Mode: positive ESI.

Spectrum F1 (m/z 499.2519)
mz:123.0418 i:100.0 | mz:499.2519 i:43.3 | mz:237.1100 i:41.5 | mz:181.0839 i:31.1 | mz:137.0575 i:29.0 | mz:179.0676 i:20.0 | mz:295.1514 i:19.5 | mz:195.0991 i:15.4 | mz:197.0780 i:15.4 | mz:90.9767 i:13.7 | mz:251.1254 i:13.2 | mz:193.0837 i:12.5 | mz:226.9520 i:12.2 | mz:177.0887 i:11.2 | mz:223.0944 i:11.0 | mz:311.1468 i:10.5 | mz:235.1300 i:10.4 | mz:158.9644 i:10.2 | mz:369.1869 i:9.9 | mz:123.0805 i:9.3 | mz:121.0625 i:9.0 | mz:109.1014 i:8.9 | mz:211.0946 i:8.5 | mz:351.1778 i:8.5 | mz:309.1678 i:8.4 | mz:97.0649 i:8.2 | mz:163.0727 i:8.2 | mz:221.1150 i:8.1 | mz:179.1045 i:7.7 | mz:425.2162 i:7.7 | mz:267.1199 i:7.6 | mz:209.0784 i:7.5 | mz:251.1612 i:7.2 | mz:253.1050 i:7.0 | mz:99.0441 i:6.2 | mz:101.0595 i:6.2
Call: Tentative composition C23H40NaO10+. Retention time: 579 s.
Assigned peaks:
- 97.0649: C6H9O+
- 99.0441: C5H7O2+
- 101.0595: C5H9O2+
- 109.1014: C8H13+
- 121.0625: C6H10NaO+
- 123.0418: C5H8NaO2+
- 137.0575: C6H10NaO2+
- 163.0727: C8H12NaO2+
- 177.0887: C9H14NaO2+
- 179.0676: C8H12NaO3+
- 179.1045: C9H16NaO2+
- 181.0839: C8H14NaO3+
- 193.0837: C9H14NaO3+
- 195.0991: C9H16NaO3+
- 197.0780: C8H14NaO4+
- 209.0784: C9H14NaO4+
- 211.0946: C9H16NaO4+
- 221.1150: C11H18NaO3+
- 223.0944: C10H16NaO4+
- 235.1300: C12H20NaO3+
- 237.1100: C11H18NaO4+
- 251.1254: C12H20NaO4+
- 251.1612: C13H24NaO3+
- 253.1050: C11H18NaO5+
- 267.1199: C12H20NaO5+
- 295.1514: C14H24NaO5+
- 309.1678: C15H26NaO5+ (C8H14O5 lost)
- 311.1468: C14H24NaO6+ (C9H16O4 lost)
- 351.1778: C17H28NaO6+ (C6H12O4 lost)
- 499.2519: C23H40NaO10+ precursor

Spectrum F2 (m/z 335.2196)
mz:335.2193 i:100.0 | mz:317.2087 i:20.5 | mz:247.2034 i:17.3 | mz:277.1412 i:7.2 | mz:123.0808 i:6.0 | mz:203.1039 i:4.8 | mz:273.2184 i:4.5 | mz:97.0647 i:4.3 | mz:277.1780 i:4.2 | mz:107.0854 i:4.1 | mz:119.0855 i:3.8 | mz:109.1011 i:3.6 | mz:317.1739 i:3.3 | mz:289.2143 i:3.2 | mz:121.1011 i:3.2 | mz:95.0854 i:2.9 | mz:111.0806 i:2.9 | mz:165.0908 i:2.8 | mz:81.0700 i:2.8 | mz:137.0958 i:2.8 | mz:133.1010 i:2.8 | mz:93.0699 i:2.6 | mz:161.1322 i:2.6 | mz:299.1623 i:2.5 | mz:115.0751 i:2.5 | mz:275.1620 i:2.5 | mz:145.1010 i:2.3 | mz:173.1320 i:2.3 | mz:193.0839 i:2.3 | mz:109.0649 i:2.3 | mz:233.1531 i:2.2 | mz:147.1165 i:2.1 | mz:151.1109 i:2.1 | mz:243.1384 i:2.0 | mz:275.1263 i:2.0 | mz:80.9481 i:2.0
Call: C18H32NaO4+; most likely C18H32O4 as [M+Na]+. No structure assigned. Retention time: 579 s.
Assigned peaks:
- 81.0700: C6H9+
- 93.0699: C7H9+
- 95.0854: C7H11+
- 97.0647: C6H9O+
- 107.0854: C8H11+
- 109.0649: C7H9O+
- 109.1011: C8H13+
- 111.0806: C7H11O+
- 115.0751: C6H11O2+
- 119.0855: C9H11+
- 121.1011: C9H13+
- 133.1010: C10H13+
- 137.0958: C9H13O+ (C9H19NaO3 lost)
- 145.1010: C11H13+ (C7H19NaO4 lost)
- 147.1165: C11H15+ (C7H17NaO4 lost)
- 161.1322: C12H17+ (C6H15NaO4 lost)
- 165.0908: C10H13O2+ (C8H19NaO2 lost)
- 173.1320: C13H17+ (C5H15NaO4 lost)
- 193.0839: C9H14NaO3+ (C9H18O lost)
- 203.1039: C11H16NaO2+ (C7H16O2 lost)
- 233.1531: C15H21O2+ (C3H11NaO2 lost)
- 247.2034: C15H28NaO+ (C3H4O3 lost)
- 273.2184: C17H30NaO+ (CH2O3 lost)
- 275.1620: C15H24NaO3+ (C3H8O lost)
- 277.1412: C14H22NaO4+ (C4H10 lost)
- 277.1780: C15H26NaO3+ (C3H6O lost)
- 289.2143: C17H30NaO2+ (CH2O2 lost)
- 317.2087: C18H30NaO3+ (H2O lost)
- 335.2193: C18H32NaO4+ precursor

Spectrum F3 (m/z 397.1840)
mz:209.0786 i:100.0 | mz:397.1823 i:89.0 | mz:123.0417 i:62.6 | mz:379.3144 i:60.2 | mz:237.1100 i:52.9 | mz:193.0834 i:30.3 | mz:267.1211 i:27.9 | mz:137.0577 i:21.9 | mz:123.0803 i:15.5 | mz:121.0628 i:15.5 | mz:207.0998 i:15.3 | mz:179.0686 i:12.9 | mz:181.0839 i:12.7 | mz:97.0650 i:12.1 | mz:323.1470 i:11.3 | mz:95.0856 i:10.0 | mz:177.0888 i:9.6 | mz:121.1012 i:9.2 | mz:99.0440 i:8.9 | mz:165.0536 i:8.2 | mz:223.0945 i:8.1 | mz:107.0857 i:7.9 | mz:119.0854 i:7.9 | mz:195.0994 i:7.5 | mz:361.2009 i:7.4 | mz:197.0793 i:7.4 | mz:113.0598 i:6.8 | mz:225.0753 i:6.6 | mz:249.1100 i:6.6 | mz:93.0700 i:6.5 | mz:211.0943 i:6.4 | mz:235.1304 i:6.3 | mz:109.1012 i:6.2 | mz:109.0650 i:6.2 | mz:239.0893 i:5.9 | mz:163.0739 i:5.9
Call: C18H30NaO8+; most likely C18H30O8 as [M+Na]+. No structure assigned. Retention time: 579 s.
Assigned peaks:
- 93.0700: C7H9+
- 95.0856: C7H11+
- 97.0650: C6H9O+
- 99.0440: C5H7O2+
- 107.0857: C8H11+
- 109.0650: C7H9O+
- 109.1012: C8H13+
- 113.0598: C6H9O2+
- 119.0854: C9H11+
- 121.0628: C6H10NaO+
- 121.1012: C9H13+
- 123.0417: C5H8NaO2+
- 137.0577: C6H10NaO2+
- 163.0739: C8H12NaO2+
- 177.0888: C9H14NaO2+
- 179.0686: C8H12NaO3+
- 181.0839: C8H14NaO3+
- 193.0834: C9H14NaO3+
- 195.0994: C9H16NaO3+
- 197.0793: C8H14NaO4+
- 207.0998: C10H16NaO3+ (C8H14O5 lost)
- 209.0786: C9H14NaO4+ (C9H16O4 lost)
- 211.0943: C9H16NaO4+ (C9H14O4 lost)
- 223.0945: C10H16NaO4+ (C8H14O4 lost)
- 225.0753: C11H13O5+ (C7H17NaO3 lost)
- 235.1304: C12H20NaO3+ (C6H10O5 lost)
- 237.1100: C11H18NaO4+ (C7H12O4 lost)
- 239.0893: C10H16NaO5+ (C8H14O3 lost)
- 249.1100: C12H18NaO4+ (C6H12O4 lost)
- 267.1211: C12H20NaO5+ (C6H10O3 lost)
- 323.1470: C15H24NaO6+ (C3H6O2 lost)
- 397.1823: C18H30NaO8+ precursor

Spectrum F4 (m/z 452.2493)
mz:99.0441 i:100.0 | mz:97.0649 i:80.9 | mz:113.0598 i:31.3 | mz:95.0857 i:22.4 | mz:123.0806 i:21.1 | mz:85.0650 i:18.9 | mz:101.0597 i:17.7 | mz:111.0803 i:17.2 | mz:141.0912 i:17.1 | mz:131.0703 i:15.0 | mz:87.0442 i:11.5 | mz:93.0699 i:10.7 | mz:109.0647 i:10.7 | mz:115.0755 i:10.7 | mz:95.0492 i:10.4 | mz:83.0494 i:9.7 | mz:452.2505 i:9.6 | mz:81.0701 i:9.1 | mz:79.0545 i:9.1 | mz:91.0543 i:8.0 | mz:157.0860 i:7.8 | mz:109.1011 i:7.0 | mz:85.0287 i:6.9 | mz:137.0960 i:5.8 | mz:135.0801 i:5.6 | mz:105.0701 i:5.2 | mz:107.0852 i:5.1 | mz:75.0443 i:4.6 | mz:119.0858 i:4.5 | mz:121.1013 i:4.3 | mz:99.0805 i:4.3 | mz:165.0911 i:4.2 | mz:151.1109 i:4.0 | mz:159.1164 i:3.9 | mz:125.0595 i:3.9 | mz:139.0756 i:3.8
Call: C20H38NO10+; most likely C20H34O10 as [M+NH4]+. No structure assigned. Retention time: 580 s.
Assigned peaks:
- 75.0443: C3H7O2+
- 79.0545: C6H7+
- 81.0701: C6H9+
- 83.0494: C5H7O+
- 85.0287: C4H5O2+
- 85.0650: C5H9O+
- 87.0442: C4H7O2+
- 91.0543: C7H7+
- 93.0699: C7H9+
- 95.0492: C6H7O+
- 95.0857: C7H11+
- 97.0649: C6H9O+
- 99.0441: C5H7O2+
- 99.0805: C6H11O+
- 101.0597: C5H9O2+
- 105.0701: C8H9+
- 107.0852: C8H11+
- 109.0647: C7H9O+
- 109.1011: C8H13+
- 111.0803: C7H11O+
- 113.0598: C6H9O2+
- 115.0755: C6H11O2+
- 119.0858: C9H11+
- 121.1013: C9H13+
- 131.0703: C6H11O3+
- 135.0801: C9H11O+
- 137.0960: C9H13O+
- 141.0912: C8H13O2+
- 157.0860: C8H13O3+
- 165.0911: C10H13O2+
- 452.2505: C20H38NO10+ precursor

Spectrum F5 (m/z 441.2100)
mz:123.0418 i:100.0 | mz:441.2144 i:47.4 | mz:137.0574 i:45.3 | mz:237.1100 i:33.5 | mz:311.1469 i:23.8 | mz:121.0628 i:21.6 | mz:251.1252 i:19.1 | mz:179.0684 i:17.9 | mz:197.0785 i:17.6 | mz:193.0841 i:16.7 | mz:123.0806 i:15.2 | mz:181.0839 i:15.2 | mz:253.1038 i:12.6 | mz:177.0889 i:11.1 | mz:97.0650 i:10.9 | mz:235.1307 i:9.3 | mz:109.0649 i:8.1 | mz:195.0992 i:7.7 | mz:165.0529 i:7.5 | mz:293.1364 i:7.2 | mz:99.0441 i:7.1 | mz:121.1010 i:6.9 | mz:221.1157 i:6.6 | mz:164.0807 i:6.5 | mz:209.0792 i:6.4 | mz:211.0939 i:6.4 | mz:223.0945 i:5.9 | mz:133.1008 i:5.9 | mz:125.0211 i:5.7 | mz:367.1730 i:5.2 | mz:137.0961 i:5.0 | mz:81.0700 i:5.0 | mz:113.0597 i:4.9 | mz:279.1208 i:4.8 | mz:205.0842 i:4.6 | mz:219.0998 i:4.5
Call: C20H34NaO9+; most likely C20H34O9 as [M+Na]+. No structure assigned. Retention time: 580 s.
Assigned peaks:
- 81.0700: C6H9+
- 97.0650: C6H9O+
- 99.0441: C5H7O2+
- 109.0649: C7H9O+
- 113.0597: C6H9O2+
- 121.0628: C6H10NaO+
- 121.1010: C9H13+
- 123.0418: C5H8NaO2+
- 125.0211: C4H6NaO3+
- 133.1008: C10H13+
- 137.0574: C6H10NaO2+
- 137.0961: C9H13O+
- 165.0529: C7H10NaO3+
- 177.0889: C9H14NaO2+
- 179.0684: C8H12NaO3+
- 181.0839: C8H14NaO3+
- 193.0841: C9H14NaO3+
- 195.0992: C9H16NaO3+
- 197.0785: C8H14NaO4+
- 205.0842: C10H14NaO3+
- 209.0792: C9H14NaO4+
- 211.0939: C9H16NaO4+
- 219.0998: C11H16NaO3+
- 221.1157: C11H18NaO3+
- 223.0945: C10H16NaO4+
- 235.1307: C12H20NaO3+
- 237.1100: C11H18NaO4+
- 251.1252: C12H20NaO4+ (C8H14O5 lost)
- 279.1208: C13H20NaO5+ (C7H14O4 lost)
- 293.1364: C14H22NaO5+ (C6H12O4 lost)
- 311.1469: C14H24NaO6+ (C6H10O3 lost)
- 367.1730: C17H28NaO7+ (C3H6O2 lost)
- 441.2144: C20H34NaO9+ precursor

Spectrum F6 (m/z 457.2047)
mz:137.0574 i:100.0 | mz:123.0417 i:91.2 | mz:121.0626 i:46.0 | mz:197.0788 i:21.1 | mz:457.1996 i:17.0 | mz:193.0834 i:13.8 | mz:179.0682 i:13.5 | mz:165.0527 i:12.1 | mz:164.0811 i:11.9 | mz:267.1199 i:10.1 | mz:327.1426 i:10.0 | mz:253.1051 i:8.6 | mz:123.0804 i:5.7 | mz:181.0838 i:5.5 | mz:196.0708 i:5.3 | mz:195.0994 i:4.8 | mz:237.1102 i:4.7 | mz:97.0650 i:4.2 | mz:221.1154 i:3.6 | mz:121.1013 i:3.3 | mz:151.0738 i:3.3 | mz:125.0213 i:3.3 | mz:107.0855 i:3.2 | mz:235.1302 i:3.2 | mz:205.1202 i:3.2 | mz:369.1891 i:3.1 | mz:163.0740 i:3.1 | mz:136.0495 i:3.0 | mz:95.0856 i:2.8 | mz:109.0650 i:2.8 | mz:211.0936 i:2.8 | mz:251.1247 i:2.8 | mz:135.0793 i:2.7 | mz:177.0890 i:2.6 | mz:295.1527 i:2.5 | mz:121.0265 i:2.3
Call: C20H34NaO10+; most likely C20H34O10 as [M+Na]+. No structure assigned. Retention time: 581 s.
Assigned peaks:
- 97.0650: C6H9O+
- 121.0626: C6H10NaO+
- 123.0417: C5H8NaO2+
- 137.0574: C6H10NaO2+
- 165.0527: C7H10NaO3+
- 179.0682: C8H12NaO3+
- 181.0838: C8H14NaO3+
- 193.0834: C9H14NaO3+
- 195.0994: C9H16NaO3+
- 197.0788: C8H14NaO4+
- 237.1102: C11H18NaO4+
- 253.1051: C11H18NaO5+
- 267.1199: C12H20NaO5+ (C8H14O5 lost)
- 327.1426: C14H24NaO7+ (C6H10O3 lost)
- 457.1996: C20H34NaO10+ precursor

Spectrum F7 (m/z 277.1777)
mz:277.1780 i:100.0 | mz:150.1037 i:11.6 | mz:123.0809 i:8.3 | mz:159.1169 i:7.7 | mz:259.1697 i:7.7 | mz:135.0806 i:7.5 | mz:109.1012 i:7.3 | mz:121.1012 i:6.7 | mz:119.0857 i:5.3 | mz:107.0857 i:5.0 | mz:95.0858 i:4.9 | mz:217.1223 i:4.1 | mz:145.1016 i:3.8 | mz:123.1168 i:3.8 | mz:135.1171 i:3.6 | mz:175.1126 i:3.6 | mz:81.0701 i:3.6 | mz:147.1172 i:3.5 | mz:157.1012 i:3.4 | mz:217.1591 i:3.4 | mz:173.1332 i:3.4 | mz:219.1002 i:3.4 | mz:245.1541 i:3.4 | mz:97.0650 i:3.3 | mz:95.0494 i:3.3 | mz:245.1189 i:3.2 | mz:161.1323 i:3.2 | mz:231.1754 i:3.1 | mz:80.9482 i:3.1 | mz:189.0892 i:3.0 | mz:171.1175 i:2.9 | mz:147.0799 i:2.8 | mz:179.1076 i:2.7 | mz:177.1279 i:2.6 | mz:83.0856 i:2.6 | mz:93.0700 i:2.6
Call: C15H26NaO3+; most likely C15H26O3 as [M+Na]+. No structure assigned. Retention time: 583 s.
Assigned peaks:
- 81.0701: C6H9+ (C9H17NaO3 lost)
- 83.0856: C6H11+ (C9H15NaO3 lost)
- 93.0700: C7H9+ (C8H17NaO3 lost)
- 95.0494: C6H7O+ (C9H19NaO2 lost)
- 95.0858: C7H11+ (C8H15NaO3 lost)
- 97.0650: C6H9O+ (C9H17NaO2 lost)
- 107.0857: C8H11+ (C7H15NaO3 lost)
- 109.1012: C8H13+ (C7H13NaO3 lost)
- 119.0857: C9H11+ (C6H15NaO3 lost)
- 121.1012: C9H13+ (C6H13NaO3 lost)
- 123.1168: C9H15+ (C6H11NaO3 lost)
- 135.0806: C9H11O+ (C6H15NaO2 lost)
- 135.1171: C10H15+ (C5H11NaO3 lost)
- 145.1016: C11H13+ (C4H13NaO3 lost)
- 147.0799: C10H11O+ (C5H15NaO2 lost)
- 147.1172: C11H15+ (C4H11NaO3 lost)
- 150.1037: C10H14O+•
- 157.1012: C12H13+ (C3H13NaO3 lost)
- 159.1169: C12H15+ (C3H11NaO3 lost)
- 161.1323: C12H17+ (C3H9NaO3 lost)
- 171.1175: C13H15+ (C2H11NaO3 lost)
- 173.1332: C13H17+ (C2H9NaO3 lost)
- 175.1126: C12H15O+ (C3H11NaO2 lost)
- 177.1279: C12H17O+ (C3H9NaO2 lost)
- 179.1076: C11H15O2+ (C4H11NaO lost)
- 189.0892: C10H14NaO2+ (C5H12O lost)
- 217.1591: C15H21O+ (H5NaO2 lost)
- 219.1002: C11H16NaO3+ (C4H10 lost)
- 277.1780: C15H26NaO3+ precursor

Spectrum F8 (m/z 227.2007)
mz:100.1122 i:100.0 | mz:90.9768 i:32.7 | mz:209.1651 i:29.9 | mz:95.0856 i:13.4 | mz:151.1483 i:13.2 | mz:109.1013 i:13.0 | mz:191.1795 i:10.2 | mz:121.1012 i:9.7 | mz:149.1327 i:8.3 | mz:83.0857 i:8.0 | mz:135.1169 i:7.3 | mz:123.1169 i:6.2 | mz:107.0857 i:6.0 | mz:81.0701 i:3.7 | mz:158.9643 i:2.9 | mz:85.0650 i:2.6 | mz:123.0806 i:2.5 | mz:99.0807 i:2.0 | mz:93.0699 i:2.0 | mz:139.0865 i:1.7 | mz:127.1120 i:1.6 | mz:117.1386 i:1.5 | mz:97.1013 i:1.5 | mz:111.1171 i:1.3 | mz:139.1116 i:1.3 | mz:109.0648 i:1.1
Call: C14H27O2+; most likely C14H26O2 as [M+H]+. No structure assigned. Much of the strong signal is not assigned to this ion. Retention time: 584 s.

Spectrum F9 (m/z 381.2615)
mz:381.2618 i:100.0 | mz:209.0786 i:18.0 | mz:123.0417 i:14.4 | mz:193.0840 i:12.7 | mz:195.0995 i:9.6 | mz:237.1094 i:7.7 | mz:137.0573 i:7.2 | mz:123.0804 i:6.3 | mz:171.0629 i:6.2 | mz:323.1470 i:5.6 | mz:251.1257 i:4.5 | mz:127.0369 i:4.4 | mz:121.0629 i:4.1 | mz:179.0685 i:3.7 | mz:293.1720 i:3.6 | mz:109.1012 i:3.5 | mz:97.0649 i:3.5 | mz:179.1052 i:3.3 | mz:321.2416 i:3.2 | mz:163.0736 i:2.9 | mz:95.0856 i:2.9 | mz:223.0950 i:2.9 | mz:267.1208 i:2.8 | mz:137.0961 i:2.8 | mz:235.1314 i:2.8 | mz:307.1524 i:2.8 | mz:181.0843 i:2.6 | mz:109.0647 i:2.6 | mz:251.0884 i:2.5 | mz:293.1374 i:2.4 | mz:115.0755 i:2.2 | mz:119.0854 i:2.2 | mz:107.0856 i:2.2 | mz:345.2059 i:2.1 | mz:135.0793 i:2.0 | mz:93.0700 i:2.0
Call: C20H38NaO5+; most likely C20H38O5 as [M+Na]+. No structure assigned. Retention time: 585 s.
Assigned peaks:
- 93.0700: C7H9+
- 95.0856: C7H11+
- 97.0649: C6H9O+
- 107.0856: C8H11+
- 109.0647: C7H9O+
- 109.1012: C8H13+
- 115.0755: C6H11O2+
- 119.0854: C9H11+
- 121.0629: C6H10NaO+
- 123.0417: C5H8NaO2+
- 127.0369: C4H8NaO3+
- 137.0573: C6H10NaO2+
- 137.0961: C9H13O+
- 163.0736: C8H12NaO2+
- 171.0629: C6H12NaO4+
- 179.0685: C8H12NaO3+
- 179.1052: C9H16NaO2+
- 181.0843: C8H14NaO3+
- 193.0840: C9H14NaO3+ (C11H24O2 lost)
- 195.0995: C9H16NaO3+ (C11H22O2 lost)
- 209.0786: C9H14NaO4+ (C11H24O lost)
- 223.0950: C10H16NaO4+ (C10H22O lost)
- 235.1314: C12H20NaO3+ (C8H18O2 lost)
- 237.1094: C11H18NaO4+ (C9H20O lost)
- 251.1257: C12H20NaO4+ (C8H18O lost)
- 267.1208: C12H20NaO5+ (C8H18 lost)
- 293.1720: C15H26NaO4+ (C5H12O lost)
- 381.2618: C20H38NaO5+ precursor

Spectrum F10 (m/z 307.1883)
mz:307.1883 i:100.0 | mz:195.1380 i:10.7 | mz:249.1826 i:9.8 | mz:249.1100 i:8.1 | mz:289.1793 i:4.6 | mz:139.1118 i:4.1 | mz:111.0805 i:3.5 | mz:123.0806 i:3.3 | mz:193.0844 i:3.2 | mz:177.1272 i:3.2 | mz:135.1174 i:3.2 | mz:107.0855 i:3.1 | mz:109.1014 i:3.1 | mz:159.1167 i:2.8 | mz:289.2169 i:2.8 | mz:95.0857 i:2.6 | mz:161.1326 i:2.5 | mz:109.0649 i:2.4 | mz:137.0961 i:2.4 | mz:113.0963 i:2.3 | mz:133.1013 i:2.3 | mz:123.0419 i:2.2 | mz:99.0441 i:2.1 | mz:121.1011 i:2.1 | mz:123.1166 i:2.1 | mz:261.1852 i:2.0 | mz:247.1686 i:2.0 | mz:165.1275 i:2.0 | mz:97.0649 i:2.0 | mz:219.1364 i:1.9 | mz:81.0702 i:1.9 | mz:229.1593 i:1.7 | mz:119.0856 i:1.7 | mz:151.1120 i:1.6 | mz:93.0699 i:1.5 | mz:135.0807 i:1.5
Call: C16H28NaO4+; most likely C16H28O4 as [M+Na]+. No structure assigned. Retention time: 585 s.
Assigned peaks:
- 81.0702: C6H9+
- 93.0699: C7H9+
- 95.0857: C7H11+
- 97.0649: C6H9O+
- 99.0441: C5H7O2+
- 107.0855: C8H11+
- 109.0649: C7H9O+ (C9H19NaO3 lost)
- 109.1014: C8H13+ (C8H15NaO4 lost)
- 111.0805: C7H11O+ (C9H17NaO3 lost)
- 113.0963: C7H13O+ (C9H15NaO3 lost)
- 119.0856: C9H11+ (C7H17NaO4 lost)
- 121.1011: C9H13+ (C7H15NaO4 lost)
- 123.0419: C5H8NaO2+ (C11H20O2 lost)
- 123.1166: C9H15+ (C7H13NaO4 lost)
- 133.1013: C10H13+ (C6H15NaO4 lost)
- 135.0807: C9H11O+ (C7H17NaO3 lost)
- 135.1174: C10H15+ (C6H13NaO4 lost)
- 137.0961: C9H13O+ (C7H15NaO3 lost)
- 139.1118: C9H15O+ (C7H13NaO3 lost)
- 151.1120: C10H15O+ (C6H13NaO3 lost)
- 159.1167: C12H15+ (C4H13NaO4 lost)
- 161.1326: C12H17+ (C4H11NaO4 lost)
- 165.1275: C11H17O+ (C5H11NaO3 lost)
- 177.1272: C12H17O+ (C4H11NaO3 lost)
- 193.0844: C9H14NaO3+ (C7H14O lost)
- 195.1380: C12H19O2+ (C4H9NaO2 lost)
- 219.1364: C12H20NaO2+ (C4H8O2 lost)
- 229.1593: C16H21O+ (H7NaO3 lost)
- 247.1686: C16H23O2+ (H5NaO2 lost)
- 249.1100: C12H18NaO4+ (C4H10 lost)
- 249.1826: C14H26NaO2+ (C2H2O2 lost)
- 307.1883: C16H28NaO4+ precursor

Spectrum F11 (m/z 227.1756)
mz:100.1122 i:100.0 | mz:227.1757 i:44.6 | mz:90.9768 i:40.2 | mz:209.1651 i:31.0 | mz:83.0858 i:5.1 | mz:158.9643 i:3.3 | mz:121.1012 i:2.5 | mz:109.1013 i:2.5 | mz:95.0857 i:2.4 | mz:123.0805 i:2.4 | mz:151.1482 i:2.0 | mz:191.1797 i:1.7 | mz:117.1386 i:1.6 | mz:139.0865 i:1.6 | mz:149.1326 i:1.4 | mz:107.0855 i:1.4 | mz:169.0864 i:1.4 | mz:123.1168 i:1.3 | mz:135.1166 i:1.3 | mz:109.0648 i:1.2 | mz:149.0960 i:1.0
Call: C12H23N2O2+; most likely C12H22N2O2 as [M+H]+. No structure assigned. Retention time: 588 s.
Assigned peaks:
- 83.0858: C6H11+ (C6H12N2O2 lost)
- 100.1122: C6H14N+ (C6H9NO2 lost)
- 209.1651: C12H21N2O+ (H2O lost)
- 227.1757: C12H23N2O2+ precursor
Chance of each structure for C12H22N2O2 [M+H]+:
- 1,8-diazacyclotetradecane-2,7-dione, O=C1CCCCC(=O)NCCCCCCN1 49%
- none of these 51%

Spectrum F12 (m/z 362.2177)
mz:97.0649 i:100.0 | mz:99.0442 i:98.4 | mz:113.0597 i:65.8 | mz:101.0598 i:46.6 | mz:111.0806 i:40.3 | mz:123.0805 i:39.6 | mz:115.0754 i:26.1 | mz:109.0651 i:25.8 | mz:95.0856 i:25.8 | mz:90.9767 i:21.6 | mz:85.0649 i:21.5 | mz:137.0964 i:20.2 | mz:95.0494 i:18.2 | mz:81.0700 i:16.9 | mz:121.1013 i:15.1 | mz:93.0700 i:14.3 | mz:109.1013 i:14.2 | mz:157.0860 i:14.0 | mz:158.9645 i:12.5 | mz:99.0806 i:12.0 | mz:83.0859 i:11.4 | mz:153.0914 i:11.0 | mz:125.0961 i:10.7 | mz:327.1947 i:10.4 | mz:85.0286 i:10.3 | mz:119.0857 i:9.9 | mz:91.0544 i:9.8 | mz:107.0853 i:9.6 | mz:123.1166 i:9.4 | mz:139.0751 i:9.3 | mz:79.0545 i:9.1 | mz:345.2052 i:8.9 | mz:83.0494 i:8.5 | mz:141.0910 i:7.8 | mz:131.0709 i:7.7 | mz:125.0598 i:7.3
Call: C17H32NO7+; most likely C17H28O7 as [M+NH4]+. No structure assigned. Retention time: 591 s.
Assigned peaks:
- 79.0545: C6H7+
- 81.0700: C6H9+
- 83.0494: C5H7O+
- 83.0859: C6H11+
- 85.0286: C4H5O2+
- 85.0649: C5H9O+
- 91.0544: C7H7+
- 93.0700: C7H9+
- 95.0494: C6H7O+
- 95.0856: C7H11+
- 97.0649: C6H9O+
- 99.0442: C5H7O2+
- 99.0806: C6H11O+
- 101.0598: C5H9O2+
- 107.0853: C8H11+
- 109.0651: C7H9O+
- 109.1013: C8H13+
- 111.0806: C7H11O+
- 113.0597: C6H9O2+
- 115.0754: C6H11O2+
- 119.0857: C9H11+
- 121.1013: C9H13+
- 123.1166: C9H15+
- 125.0598: C7H9O2+
- 125.0961: C8H13O+
- 131.0709: C6H11O3+
- 137.0964: C9H13O+
- 139.0751: C8H11O2+
- 141.0910: C8H13O2+
- 153.0914: C9H13O2+
- 157.0860: C8H13O3+

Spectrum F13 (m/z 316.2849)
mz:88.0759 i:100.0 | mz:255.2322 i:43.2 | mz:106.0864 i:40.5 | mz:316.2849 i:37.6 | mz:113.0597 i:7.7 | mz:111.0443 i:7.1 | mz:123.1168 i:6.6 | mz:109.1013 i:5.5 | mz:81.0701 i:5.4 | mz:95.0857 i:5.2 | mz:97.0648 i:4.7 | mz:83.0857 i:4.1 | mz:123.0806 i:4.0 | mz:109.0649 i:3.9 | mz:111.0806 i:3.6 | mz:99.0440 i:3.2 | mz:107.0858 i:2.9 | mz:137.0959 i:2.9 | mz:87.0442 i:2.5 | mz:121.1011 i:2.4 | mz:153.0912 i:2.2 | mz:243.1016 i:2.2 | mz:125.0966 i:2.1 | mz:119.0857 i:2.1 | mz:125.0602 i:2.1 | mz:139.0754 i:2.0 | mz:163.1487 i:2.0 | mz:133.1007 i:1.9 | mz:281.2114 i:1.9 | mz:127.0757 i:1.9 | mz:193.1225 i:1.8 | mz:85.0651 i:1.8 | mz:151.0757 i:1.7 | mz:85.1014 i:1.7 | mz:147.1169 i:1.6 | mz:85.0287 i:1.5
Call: Tentatively N,N-bis(2-hydroxyethyl)tetradecanamide, CCCCCCCCCCCCCC(=O)N(CCO)CCO or a related isomer (C18H37NO3, [M+H]+). Likely class: Fatty Acyls. Retention time: 593 s.
Assigned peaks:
- 81.0701: C6H9+
- 83.0857: C6H11+
- 88.0759: C4H10NO+
- 95.0857: C7H11+
- 97.0648: C6H9O+
- 106.0864: C4H12NO2+
- 109.1013: C8H13+
- 111.0443: C6H7O2+
- 113.0597: C6H9O2+
- 123.1168: C9H15+ (C9H23NO3 lost)
- 255.2322: C16H31O2+ (C2H7NO lost)
- 316.2849: C18H38NO3+ precursor
Chance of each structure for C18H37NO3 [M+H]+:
- N,N-bis(2-hydroxyethyl)tetradecanamide, CCCCCCCCCCCCCC(=O)N(CCO)CCO 68%
- none of these 32%

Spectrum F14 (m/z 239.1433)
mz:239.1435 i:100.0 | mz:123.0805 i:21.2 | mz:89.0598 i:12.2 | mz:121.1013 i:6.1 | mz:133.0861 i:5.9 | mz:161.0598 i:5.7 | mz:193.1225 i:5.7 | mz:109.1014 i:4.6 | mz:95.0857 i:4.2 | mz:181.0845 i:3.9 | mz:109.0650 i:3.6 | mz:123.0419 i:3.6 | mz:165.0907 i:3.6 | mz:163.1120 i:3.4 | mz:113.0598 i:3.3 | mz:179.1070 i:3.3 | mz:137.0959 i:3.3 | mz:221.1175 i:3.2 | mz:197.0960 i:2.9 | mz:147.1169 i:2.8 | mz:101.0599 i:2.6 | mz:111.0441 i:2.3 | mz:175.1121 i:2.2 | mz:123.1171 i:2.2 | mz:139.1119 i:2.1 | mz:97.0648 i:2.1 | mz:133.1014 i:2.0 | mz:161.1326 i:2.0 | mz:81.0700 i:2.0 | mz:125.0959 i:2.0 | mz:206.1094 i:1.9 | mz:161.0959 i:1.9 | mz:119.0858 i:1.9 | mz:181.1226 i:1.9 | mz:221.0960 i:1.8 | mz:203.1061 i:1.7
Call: Tentative composition C17H19O+. This spectrum alone may not be enough to confirm it. Retention time: 594 s.
Assigned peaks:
- 81.0700: C6H9+ (C11H10O lost)
- 95.0857: C7H11+ (C10H8O lost)
- 97.0648: C6H9O+ (C11H10 lost)
- 109.0650: C7H9O+ (C10H10 lost)
- 109.1014: C8H13+ (C9H6O lost)
- 119.0858: C9H11+ (C8H8O lost)
- 121.1013: C9H13+ (C8H6O lost)
- 123.1171: C9H15+ (C8H4O lost)
- 125.0959: C8H13O+ (C9H6 lost)
- 133.1014: C10H13+ (C7H6O lost)
- 137.0959: C9H13O+ (C8H6 lost)
- 139.1119: C9H15O+ (C8H4 lost)
- 147.1169: C11H15+ (C6H4O lost)
- 161.0959: C11H13O+ (C6H6 lost)
- 163.1120: C11H15O+ (C6H4 lost)
- 175.1121: C12H15O+ (C5H4 lost)
- 197.0960: C14H13O+ (C3H6 lost)
- 239.1435: C17H19O+ precursor

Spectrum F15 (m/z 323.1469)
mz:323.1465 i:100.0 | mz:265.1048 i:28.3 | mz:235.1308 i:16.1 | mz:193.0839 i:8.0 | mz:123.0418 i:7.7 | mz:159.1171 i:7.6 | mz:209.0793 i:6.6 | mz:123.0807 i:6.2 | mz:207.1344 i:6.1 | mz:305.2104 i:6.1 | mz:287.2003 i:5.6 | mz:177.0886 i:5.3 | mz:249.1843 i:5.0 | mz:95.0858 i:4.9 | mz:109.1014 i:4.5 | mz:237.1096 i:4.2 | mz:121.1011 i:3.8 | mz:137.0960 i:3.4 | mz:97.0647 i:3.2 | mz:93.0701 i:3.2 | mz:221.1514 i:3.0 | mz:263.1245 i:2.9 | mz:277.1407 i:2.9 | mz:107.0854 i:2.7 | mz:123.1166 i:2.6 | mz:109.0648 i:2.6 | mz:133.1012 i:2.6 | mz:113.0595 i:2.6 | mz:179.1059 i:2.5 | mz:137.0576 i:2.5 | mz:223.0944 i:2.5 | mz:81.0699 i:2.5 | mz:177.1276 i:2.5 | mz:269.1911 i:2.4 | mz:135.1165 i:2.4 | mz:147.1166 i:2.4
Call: Tentative composition C15H24NaO6+. Retention time: 595 s.
Assigned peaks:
- 81.0699: C6H9+
- 93.0701: C7H9+
- 95.0858: C7H11+
- 97.0647: C6H9O+
- 107.0854: C8H11+
- 109.0648: C7H9O+
- 109.1014: C8H13+
- 113.0595: C6H9O2+
- 121.1011: C9H13+
- 123.0418: C5H8NaO2+
- 123.1166: C9H15+
- 133.1012: C10H13+ (C5H11NaO6 lost)
- 135.1165: C10H15+ (C5H9NaO6 lost)
- 137.0576: C6H10NaO2+ (C9H14O4 lost)
- 137.0960: C9H13O+ (C6H11NaO5 lost)
- 147.1166: C11H15+ (C4H9NaO6 lost)
- 159.1171: C12H15+ (C3H9NaO6 lost)
- 177.0886: C9H14NaO2+ (C6H10O4 lost)
- 177.1276: C12H17O+ (C3H7NaO5 lost)
- 179.1059: C11H15O2+ (C4H9NaO4 lost)
- 193.0839: C9H14NaO3+ (C6H10O3 lost)
- 209.0793: C9H14NaO4+ (C6H10O2 lost)
- 221.1514: C12H22NaO2+ (C3H2O4 lost)
- 223.0944: C10H16NaO4+ (C5H8O2 lost)
- 235.1308: C12H20NaO3+ (C3H4O3 lost)
- 237.1096: C11H18NaO4+ (C4H6O2 lost)
- 265.1048: C12H18NaO5+ (C3H6O lost)
- 277.1407: C14H22NaO4+ (CH2O2 lost)
- 323.1465: C15H24NaO6+ precursor

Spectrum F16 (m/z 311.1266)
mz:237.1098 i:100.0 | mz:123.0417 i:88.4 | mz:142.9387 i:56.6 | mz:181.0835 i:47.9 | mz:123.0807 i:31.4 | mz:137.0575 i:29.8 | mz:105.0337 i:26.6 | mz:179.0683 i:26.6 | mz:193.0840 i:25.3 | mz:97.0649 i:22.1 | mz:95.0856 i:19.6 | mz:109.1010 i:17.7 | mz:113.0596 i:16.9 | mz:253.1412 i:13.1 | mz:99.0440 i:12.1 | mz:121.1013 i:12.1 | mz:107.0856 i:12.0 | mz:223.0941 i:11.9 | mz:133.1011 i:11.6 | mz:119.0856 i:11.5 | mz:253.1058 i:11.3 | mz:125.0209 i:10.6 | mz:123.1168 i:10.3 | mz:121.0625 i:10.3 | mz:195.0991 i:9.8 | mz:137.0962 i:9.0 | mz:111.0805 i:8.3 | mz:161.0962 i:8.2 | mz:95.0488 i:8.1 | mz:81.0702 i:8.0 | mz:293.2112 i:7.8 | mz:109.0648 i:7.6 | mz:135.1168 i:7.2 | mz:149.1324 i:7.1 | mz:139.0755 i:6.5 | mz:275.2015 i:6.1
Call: Fragments with one fitting formula: 149.1324 C11H17+, 137.0962 C9H13O+, 135.1168 C10H15+, 133.1011 C10H13+, 123.1168 C9H15+, 121.1013 C9H13+, 119.0856 C9H11+, 113.0596 C6H9O2+, 111.0805 C7H11O+, 109.1010 C8H13+, 109.0648 C7H9O+, 107.0856 C8H11+, 99.0440 C5H7O2+, 97.0649 C6H9O+, 95.0856 C7H11+, 95.0488 C6H7O+, 81.0702 C6H9+. No confident formula. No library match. Retention time: 597 s.

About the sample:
Source given for the study: environmental samples
MS platform: Q Exactive
Study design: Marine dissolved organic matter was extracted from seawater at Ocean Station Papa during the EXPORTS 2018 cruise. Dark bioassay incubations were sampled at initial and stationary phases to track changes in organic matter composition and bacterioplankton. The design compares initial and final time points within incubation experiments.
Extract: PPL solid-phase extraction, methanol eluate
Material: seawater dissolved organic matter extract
Setting: dark incubation experiment
Title: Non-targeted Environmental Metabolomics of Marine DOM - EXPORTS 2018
